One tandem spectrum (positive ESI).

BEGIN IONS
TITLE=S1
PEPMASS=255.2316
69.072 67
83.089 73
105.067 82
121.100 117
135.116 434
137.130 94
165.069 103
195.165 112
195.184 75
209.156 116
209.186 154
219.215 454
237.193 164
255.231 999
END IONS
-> Ion C16H31O2+, likely [M+H]+ of C16H30O2; structure open. Retention time: 69 s.

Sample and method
Run type: pooled QC
Method: positive mode QTOF
Data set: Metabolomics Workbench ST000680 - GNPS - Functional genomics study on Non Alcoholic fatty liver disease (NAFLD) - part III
